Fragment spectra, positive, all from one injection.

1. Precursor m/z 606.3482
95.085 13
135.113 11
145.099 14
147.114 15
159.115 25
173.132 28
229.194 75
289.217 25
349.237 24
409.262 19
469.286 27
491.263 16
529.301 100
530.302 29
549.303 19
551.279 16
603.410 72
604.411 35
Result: Ion formula C29H52NO12+; adduct and structure open. A better scan would help confirm this. RT 358 s.

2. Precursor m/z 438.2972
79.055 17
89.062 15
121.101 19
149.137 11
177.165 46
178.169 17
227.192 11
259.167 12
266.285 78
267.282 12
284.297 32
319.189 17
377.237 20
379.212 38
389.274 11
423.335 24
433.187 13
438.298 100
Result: Ion formula C21H45NO6P+; adduct and structure open. A better scan would help confirm this. RT 359 s.

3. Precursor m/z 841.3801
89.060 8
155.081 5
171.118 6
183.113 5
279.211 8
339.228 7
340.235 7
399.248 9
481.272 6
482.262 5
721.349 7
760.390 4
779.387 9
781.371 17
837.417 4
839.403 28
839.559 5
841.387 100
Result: Tentative composition C41H54N8NaO10+. A better scan would help confirm this. RT 359 s.

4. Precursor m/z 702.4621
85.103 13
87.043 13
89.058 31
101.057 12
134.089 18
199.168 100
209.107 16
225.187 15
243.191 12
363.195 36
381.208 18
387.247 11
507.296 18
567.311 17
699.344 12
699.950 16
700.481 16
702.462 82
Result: Tentative composition C33H68NO14+. A better scan would help confirm this. RT 361 s.

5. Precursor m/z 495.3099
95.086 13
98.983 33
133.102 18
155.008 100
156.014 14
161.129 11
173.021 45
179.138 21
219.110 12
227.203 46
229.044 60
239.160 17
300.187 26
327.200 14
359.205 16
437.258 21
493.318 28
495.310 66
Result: Tentative composition C24H48O8P+. A better scan would help confirm this. Much of the strong signal is not assigned to this ion. RT 363 s.

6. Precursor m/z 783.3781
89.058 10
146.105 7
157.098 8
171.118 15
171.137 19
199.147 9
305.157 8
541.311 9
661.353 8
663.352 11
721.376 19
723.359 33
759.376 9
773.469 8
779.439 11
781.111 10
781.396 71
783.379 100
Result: Losses from the precursor: C2H4O2 to 723.359. Fragments with one fitting formula: 171.118 C13H15+. RT 363 s.

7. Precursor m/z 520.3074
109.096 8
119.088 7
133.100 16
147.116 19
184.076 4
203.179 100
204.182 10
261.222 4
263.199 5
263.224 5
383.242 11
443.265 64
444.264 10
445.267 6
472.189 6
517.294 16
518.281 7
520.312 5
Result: Fragments with one fitting formula: 147.116 C11H15+, 133.100 C10H13+. RT 364 s.

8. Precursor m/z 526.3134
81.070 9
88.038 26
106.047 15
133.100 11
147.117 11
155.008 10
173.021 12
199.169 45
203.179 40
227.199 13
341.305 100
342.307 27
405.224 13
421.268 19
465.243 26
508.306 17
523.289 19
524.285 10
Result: Probably LPS 18:0, C24H48NO9P, as [M+H]+. RT 364 s.

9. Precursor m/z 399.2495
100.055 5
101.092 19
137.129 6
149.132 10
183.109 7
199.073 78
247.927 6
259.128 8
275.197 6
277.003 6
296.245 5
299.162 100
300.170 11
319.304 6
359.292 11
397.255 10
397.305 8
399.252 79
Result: [M+H]+ of C18H39O7P; best candidate, uncertain: Tri(butoxyethyl)phosphate, CCCCOCCOP(=O)(OCCOCCCC)OCCOCCCC. Class: Organic phosphoric acids and derivatives. RT 365 s.
Candidates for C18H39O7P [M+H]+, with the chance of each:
- Tri(butoxyethyl)phosphate, CCCCOCCOP(=O)(OCCOCCCC)OCCOCCCC: 0.73
- tris[1-(2-methylpropoxy)ethyl] phosphate, CC(C)COC(C)OP(=O)(OC(C)OCC(C)C)OC(C)OCC(C)C: 0.04
- something else: 0.23

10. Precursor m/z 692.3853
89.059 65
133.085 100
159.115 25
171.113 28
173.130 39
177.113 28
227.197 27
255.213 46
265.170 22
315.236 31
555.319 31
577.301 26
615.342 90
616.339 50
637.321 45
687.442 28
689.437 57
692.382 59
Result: Tentative composition C33H58NO14+. RT 366 s.

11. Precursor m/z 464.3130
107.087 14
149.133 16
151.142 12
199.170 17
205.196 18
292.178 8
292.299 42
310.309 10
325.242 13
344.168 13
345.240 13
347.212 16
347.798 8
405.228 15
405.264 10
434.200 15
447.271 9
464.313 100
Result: Ion formula C23H47NO6P+; adduct and structure open. A better scan would help confirm this. RT 366 s.

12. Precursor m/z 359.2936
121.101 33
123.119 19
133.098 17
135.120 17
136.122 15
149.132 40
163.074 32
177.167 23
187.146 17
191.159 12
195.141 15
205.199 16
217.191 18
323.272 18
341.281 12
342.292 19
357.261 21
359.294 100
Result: Losses from the precursor: H2O to 341.281, 2 H2O to 323.272. Ion formula C24H39O2+; adduct and structure open. RT 367 s.

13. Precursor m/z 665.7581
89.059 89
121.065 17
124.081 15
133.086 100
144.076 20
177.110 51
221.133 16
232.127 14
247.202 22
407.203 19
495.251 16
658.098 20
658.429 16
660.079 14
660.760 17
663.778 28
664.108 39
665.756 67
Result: Fragments with one fitting formula: 89.059 C4H9O2+. Often a marker: 89.059 (polyethylene glycol unit); isomers are possible. RT 367 s.

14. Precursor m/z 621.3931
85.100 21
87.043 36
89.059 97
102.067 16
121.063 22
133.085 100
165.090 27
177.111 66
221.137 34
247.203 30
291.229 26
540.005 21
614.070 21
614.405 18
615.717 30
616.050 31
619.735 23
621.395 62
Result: Fragments with one fitting formula: 89.059 C4H9O2+, 87.043 C4H7O2+, 85.100 C6H13+. Often a marker: 89.059 (polyethylene glycol unit); isomers are possible. RT 368 s.

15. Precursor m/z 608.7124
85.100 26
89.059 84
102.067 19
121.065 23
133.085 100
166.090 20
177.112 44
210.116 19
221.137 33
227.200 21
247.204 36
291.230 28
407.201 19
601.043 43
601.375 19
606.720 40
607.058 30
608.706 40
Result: Fragments with one fitting formula: 121.065 C8H9O+, 89.059 C4H9O2+, 85.100 C6H13+. Often a marker: 89.059 (polyethylene glycol unit); isomers are possible. RT 368 s.

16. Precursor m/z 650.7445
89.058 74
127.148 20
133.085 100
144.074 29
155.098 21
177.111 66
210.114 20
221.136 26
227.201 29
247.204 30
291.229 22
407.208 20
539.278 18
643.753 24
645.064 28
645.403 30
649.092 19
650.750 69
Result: Fragments with one fitting formula: 127.148 C9H19+. RT 368 s.

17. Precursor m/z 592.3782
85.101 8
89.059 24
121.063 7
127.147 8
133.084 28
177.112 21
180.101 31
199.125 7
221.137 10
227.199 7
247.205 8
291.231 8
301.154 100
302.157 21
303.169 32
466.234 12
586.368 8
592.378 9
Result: Fragments with one fitting formula: 127.147 C9H19+, 89.059 C4H9O2+, 85.101 C6H13+. Often a marker: 89.059 (polyethylene glycol unit); isomers are possible. RT 369 s.

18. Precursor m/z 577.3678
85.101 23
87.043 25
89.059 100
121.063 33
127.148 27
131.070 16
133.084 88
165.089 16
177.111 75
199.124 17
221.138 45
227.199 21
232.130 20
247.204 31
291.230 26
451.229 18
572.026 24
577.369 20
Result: Fragments with one fitting formula: 127.148 C9H19+, 89.059 C4H9O2+, 87.043 C4H7O2+, 85.101 C6H13+. Often a marker: 89.059 (polyethylene glycol unit); isomers are possible. RT 369 s.

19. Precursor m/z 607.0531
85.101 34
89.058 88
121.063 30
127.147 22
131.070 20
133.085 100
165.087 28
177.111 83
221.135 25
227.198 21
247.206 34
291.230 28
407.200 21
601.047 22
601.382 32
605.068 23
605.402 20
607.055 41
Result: Fragments with one fitting formula: 131.070 C6H11O3+, 127.147 C9H19+, 85.101 C6H13+. RT 369 s.

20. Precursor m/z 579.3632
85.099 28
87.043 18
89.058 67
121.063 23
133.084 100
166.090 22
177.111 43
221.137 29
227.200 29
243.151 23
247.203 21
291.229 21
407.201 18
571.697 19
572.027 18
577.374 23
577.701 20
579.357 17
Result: Unknown. RT 369 s.

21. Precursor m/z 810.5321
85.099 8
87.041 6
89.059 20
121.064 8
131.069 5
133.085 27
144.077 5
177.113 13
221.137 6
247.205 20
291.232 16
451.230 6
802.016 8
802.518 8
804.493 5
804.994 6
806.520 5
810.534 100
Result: Fragments with one fitting formula: 89.059 C4H9O2+. Often a marker: 89.059 (polyethylene glycol unit); isomers are possible. RT 370 s.

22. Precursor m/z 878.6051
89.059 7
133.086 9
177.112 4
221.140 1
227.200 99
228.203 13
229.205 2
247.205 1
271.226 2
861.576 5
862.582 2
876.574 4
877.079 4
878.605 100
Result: [M+NH4]+ of C42H84O17; probably CCCCCCCCCCCC(=O)OCCOCCOCCOCCOCCOCCOCCOCCOCCOCCOCCOCCOCCOCCOCCO or a near isomer. RT 371 s.
Candidates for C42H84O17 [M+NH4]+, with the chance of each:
- CCCCCCCCCCCC(=O)OCCOCCOCCOCCOCCOCCOCCOCCOCCOCCOCCOCCOCCOCCOCCO: 0.76
- something else: 0.24

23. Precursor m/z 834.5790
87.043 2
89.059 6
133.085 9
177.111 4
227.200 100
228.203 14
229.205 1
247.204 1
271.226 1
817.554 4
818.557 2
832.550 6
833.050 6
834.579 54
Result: [M+NH4]+ of C40H80O16; probably CCCCCCCCCCCC(=O)OCCOCCOCCOCCOCCOCCOCCOCCOCCOCCOCCOCCOCCOCCO or a near isomer. RT 371 s.
Candidates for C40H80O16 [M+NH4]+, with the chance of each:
- CCCCCCCCCCCC(=O)OCCOCCOCCOCCOCCOCCOCCOCCOCCOCCOCCOCCOCCOCCO: 0.76
- something else: 0.24

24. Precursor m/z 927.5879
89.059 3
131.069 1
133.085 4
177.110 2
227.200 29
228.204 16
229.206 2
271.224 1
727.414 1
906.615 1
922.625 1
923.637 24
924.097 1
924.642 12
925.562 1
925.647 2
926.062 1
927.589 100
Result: Tentative composition C44H88NaO18+. A better scan would help confirm this. RT 371 s.

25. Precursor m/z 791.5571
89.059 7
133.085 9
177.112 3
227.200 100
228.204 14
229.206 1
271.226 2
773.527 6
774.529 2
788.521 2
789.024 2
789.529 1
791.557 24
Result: Tentatively CCCCCCCCCCCC(=O)OCCOCCOCCOCCOCCOCCOCCOCCOCCOCCOCCOCCOCCO or a related isomer (C38H76O15, [M+NH4]+). What was isolated is the M+1 isotope of that ion. RT 372 s.

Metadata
Sample origin: Homo sapiens
Acquired on: maXis
Study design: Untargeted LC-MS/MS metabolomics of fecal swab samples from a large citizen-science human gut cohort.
Material: feces
Clinical group: healthy
Extract: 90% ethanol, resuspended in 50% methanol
Project: AmericanGut3K dataset
Tags: Fecal
